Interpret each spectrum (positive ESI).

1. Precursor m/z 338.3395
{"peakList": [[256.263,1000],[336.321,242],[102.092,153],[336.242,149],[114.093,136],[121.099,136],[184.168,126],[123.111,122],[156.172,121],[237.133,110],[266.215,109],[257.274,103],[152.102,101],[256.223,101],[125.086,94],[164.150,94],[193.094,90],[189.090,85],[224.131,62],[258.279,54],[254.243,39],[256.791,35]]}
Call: Ion formula probably C22H44NO+. RT 9.4 min.

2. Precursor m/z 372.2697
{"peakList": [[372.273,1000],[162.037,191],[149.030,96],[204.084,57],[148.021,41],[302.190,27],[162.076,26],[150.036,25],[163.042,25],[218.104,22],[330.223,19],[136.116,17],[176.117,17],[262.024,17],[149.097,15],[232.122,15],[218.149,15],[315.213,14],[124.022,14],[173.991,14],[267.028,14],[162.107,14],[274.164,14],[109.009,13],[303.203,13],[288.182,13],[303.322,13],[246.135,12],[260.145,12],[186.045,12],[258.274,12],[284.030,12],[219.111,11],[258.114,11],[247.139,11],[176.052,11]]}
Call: [M+H]+ of C24H37NS; probably 2-[(Z)-heptadec-8-enyl]-1,3-benzothiazole, CCCCCCCCC=CCCCCCCCc1nc2ccccc2s1 or a near isomer. Class: Benzothiazoles. A better scan would help confirm this. RT 9.4 min.
Structure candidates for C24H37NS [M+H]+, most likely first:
- 2-[(Z)-heptadec-8-enyl]-1,3-benzothiazole, CCCCCCCCC=CCCCCCCCc1nc2ccccc2s1, p=71%
- not listed, p=29%
Fragment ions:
- 109.009 C6H5S+
- 124.022 C6H6NS+
- 148.021 C8H6NS+
- 162.037 C9H8NS+
- 176.052 C10H10NS+
- 204.084 C12H14NS+
- 260.145 C16H22NS+
- 274.164 C17H24NS+ loss of C7H14
- 315.213 C21H31S+ loss of C3H7N
- 330.223 C21H32NS+ loss of C3H6
- 372.273 precursor

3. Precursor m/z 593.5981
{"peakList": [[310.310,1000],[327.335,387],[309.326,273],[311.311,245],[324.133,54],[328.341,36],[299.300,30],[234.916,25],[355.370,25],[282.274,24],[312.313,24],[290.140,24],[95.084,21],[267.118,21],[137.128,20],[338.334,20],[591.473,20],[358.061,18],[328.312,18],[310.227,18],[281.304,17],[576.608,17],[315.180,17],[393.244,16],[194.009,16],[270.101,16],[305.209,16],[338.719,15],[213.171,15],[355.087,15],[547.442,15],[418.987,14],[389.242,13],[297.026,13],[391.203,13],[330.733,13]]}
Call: [M+H]+ of C38H76N2O2; probably CCCCCCCCCCCCCCCCCC(=O)NCCNC(=O)CCCCCCCCCCCCCCCCC or a near isomer. Class: Fatty Acyls. RT 9.5 min.
Structure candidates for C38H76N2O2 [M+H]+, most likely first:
- CCCCCCCCCCCCCCCCCC(=O)NCCNC(=O)CCCCCCCCCCCCCCCCC, p=73%
- not listed, p=27%
Fragment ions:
- 309.326 C20H41N2+
- 310.310 C20H40NO+
- 327.335 C20H43N2O+

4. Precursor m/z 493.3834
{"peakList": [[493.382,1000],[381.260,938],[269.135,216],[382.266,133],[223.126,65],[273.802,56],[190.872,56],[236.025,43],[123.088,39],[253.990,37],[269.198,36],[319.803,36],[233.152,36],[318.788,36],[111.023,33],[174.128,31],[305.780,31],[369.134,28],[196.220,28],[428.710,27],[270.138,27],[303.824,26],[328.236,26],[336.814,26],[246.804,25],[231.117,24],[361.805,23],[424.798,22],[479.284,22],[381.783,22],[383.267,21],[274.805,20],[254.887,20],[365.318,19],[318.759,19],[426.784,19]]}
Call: C28H54NaO5+; most likely C28H54O5 as [M+Na]+. No structure assigned. RT 9.5 min.
Structure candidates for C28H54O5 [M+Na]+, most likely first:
- 2-ethylhexyl 6-[6-(2-ethylhexoxy)-6-oxohexoxy]hexanoate, CCCCC(CC)COC(=O)CCCCCOCCCCCC(=O)OCC(CC)CCCC, p=21%
- CCCCC(CC)COC(=O)CC(OCC(CC)CCCC)C(=O)OCC(CC)CCCC (in silico), p=3%
- not listed, p=76%
Fragment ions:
- 269.135 C12H22NaO5+
- 381.260 C20H38NaO5+
- 493.382 precursor

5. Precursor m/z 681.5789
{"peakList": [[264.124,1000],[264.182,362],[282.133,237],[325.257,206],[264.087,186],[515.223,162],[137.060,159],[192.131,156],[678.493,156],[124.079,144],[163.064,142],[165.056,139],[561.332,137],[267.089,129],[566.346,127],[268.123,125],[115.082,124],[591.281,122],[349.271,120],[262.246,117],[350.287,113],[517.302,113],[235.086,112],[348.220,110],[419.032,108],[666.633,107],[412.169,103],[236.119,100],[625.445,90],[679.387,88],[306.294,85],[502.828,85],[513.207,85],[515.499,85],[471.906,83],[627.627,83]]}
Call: Ion formula probably C40H77N2O6+. A better scan would help confirm this. RT 9.6 min.

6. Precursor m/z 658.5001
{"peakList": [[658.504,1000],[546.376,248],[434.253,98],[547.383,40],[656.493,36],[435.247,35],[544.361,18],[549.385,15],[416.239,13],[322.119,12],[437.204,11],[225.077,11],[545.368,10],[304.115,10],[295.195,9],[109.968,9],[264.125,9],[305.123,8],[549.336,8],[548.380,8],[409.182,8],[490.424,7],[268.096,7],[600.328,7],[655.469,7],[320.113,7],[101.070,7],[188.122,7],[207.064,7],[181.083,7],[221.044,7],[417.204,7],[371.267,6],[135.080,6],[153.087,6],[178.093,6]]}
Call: Ranked ion formulas (unconfirmed): C40H68NO6+ (score 0.16, explains 70%). RT 9.6 min.

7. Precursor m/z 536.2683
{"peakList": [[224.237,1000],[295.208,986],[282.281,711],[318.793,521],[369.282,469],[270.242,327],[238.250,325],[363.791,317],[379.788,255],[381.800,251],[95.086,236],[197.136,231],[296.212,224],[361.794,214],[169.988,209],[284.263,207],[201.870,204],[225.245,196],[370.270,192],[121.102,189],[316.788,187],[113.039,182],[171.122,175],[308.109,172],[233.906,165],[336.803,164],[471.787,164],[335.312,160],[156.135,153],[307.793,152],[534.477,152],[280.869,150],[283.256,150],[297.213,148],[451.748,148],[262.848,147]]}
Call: Fragments with one fitting formula: 121.102 C9H13+, 113.039 C9H5+, 95.086 C7H11+. RT 9.6 min.

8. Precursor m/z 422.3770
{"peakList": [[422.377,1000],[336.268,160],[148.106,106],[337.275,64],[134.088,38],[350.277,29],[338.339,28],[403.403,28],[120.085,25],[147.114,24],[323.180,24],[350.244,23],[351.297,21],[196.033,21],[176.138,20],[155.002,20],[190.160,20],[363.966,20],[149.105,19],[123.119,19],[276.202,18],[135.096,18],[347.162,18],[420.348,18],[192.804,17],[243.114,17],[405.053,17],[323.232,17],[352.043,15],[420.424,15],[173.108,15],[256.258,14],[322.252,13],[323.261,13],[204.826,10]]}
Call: Ion formula probably C30H48N+. RT 9.6 min.

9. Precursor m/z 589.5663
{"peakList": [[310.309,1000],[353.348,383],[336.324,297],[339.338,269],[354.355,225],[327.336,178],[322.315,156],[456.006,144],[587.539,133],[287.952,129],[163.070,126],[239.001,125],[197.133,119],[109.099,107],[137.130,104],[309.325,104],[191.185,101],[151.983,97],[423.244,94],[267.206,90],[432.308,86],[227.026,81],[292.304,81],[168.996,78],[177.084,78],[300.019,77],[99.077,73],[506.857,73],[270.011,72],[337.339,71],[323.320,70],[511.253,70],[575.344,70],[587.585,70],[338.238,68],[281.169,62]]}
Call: Ion formula probably C38H73N2O2+. RT 9.7 min.
Fragment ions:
- 197.133 C15H17+
- 267.206 C15H27N2O2+
- 309.325 C20H41N2+
- 310.309 C20H40NO+
- 327.336 C20H43N2O+
- 336.324 C22H42NO+
- 339.338 C21H43N2O+

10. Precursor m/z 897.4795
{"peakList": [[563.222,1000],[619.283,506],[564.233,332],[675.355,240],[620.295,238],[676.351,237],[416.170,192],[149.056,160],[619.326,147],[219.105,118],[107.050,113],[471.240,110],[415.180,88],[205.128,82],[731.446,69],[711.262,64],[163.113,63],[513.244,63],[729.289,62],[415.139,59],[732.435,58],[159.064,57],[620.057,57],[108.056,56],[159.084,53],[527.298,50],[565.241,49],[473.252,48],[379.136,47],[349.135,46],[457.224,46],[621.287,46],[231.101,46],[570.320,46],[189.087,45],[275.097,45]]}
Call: Ion formula probably C53H69O12+. RT 9.8 min.
Structure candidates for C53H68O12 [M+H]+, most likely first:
- CC(C)(C)c1cc(CCC(=O)OCC(COC(=O)CCc2ccc(O)cc2)(COC(=O)CCc2ccc(O)cc2)COC(=O)CCc2cc(C(C)(C)C)c(O)c(C(C)(C)C)c2)ccc1O (in silico), p=14%
- not listed, p=86%
Fragment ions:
- 107.050 C7H7O+
- 159.064 C7H11O4+
- 231.101 C14H15O3+
- 275.097 C8H19O10+
- 349.135 C11H25O12+
- 379.136 C19H23O8+
- 415.139 C22H23O8+
- 415.180 C16H31O12+
- 473.252 C27H37O7+
- 563.222 C32H35O9+
- 565.241 C32H37O9+
- 619.326 C37H47O8+
- 675.355 C40H51O9+
- 729.289 C41H45O12+

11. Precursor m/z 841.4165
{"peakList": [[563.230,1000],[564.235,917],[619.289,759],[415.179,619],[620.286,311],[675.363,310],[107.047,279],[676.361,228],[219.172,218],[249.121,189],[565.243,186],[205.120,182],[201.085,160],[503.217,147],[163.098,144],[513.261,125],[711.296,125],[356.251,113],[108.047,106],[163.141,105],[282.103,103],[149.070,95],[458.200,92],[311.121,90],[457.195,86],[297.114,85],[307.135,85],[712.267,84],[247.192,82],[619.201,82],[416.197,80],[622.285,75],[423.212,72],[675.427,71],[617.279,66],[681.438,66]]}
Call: [M+H]+ of C49H60O12; best candidate, uncertain: CC(C)(C)c1cc(CCC(=O)OCC(COC(=O)CCc2ccc(O)cc2)(COC(=O)CCc2ccc(O)cc2)COC(=O)CCc2ccc(O)cc2)cc(C(C)(C)C)c1O. Class: Carboxylic acids and derivatives. A better scan would help confirm this. RT 9.8 min.
Structure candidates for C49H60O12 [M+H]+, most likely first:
- CC(C)(C)c1cc(CCC(=O)OCC(COC(=O)CCc2ccc(O)cc2)(COC(=O)CCc2ccc(O)cc2)COC(=O)CCc2ccc(O)cc2)cc(C(C)(C)C)c1O, p=59%
- not listed, p=41%
Fragment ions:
- 247.192 C13H27O4+
- 297.114 C18H17O4+
- 307.135 C20H19O3+
- 415.179 C16H31O12+
- 423.212 C33H27+
- 457.195 C36H25+
- 513.261 C33H37O5+
- 563.230 C32H35O9+
- 565.243 C32H37O9+
- 617.279 C36H41O9+
- 619.289 C36H43O9+
- 675.363 C44H51O6+

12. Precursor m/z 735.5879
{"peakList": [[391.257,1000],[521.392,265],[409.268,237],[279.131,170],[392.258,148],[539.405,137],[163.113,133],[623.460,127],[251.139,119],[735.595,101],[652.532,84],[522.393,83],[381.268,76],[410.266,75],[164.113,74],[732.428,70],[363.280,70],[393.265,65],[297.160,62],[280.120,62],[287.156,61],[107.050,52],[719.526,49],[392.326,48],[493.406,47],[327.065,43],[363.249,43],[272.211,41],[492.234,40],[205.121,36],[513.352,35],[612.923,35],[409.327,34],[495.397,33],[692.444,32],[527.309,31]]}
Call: Ranked ion formulas (unconfirmed): C43H79N2O7+ (score 0.12, explains 93%). RT 9.8 min.

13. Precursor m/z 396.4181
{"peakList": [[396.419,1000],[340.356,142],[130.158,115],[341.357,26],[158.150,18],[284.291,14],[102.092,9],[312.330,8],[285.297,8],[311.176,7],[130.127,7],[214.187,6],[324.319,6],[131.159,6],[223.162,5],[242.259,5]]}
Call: Ion formula probably C26H54NO+. A better scan would help confirm this. RT 9.8 min.
Fragment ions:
- 102.092 C5H12NO+
- 130.158 C8H20N+
- 340.356 C22H46NO+ loss of C4H8
- 396.419 precursor

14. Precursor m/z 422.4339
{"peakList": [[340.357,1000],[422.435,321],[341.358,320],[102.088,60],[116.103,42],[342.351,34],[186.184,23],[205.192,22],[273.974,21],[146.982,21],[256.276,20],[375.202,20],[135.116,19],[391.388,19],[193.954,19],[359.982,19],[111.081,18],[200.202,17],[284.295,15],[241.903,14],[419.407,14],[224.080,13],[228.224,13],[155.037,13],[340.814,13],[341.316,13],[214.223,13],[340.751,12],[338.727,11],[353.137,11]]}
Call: [M+H]+ of C28H55NO; probably N-cyclohexyldocosanamide, CCCCCCCCCCCCCCCCCCCCCC(=O)NC1CCCCC1 or a near isomer. Class: Fatty Acyls. RT 9.9 min.
Structure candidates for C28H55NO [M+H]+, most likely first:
- N-cyclohexyldocosanamide, CCCCCCCCCCCCCCCCCCCCCC(=O)NC1CCCCC1, p=71%
- not listed, p=29%
Fragment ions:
- 340.357 C22H46NO+ loss of C6H10
- 422.435 precursor

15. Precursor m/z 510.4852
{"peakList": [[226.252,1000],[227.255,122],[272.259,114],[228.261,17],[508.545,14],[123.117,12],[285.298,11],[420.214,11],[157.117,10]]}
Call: [M+H]+ of C32H63NO3; probably 2-(hexadecanoylamino)hexadecanoic acid, CCCCCCCCCCCCCCCC(=O)NC(CCCCCCCCCCCCCC)C(=O)O or a near isomer. Class: Carboxylic acids and derivatives. RT 9.9 min.
Structure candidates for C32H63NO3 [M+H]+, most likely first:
- 2-(hexadecanoylamino)hexadecanoic acid, CCCCCCCCCCCCCCCC(=O)NC(CCCCCCCCCCCCCC)C(=O)O, p=79%
- not listed, p=21%
Fragment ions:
- 226.252 C15H32N+
- 272.259 C16H34NO2+

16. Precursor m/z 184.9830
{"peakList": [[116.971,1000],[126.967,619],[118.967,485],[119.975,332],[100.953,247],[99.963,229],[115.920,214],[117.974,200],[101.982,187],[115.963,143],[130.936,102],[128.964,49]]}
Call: Likely inorganic or metal-containing ion. RT 10.2 min.

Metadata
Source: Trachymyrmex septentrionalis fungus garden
MS platform: maXis
Material: fungus garden
Extract: dichloromethane-methanol 2:1
Method: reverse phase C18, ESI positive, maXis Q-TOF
Latitude and longitude as deposited: 34.92 N, 79.35 W
Study: IIN - Fungus-growing T. septentrionalis Gardens Extracts LC-MS/MS
Tags: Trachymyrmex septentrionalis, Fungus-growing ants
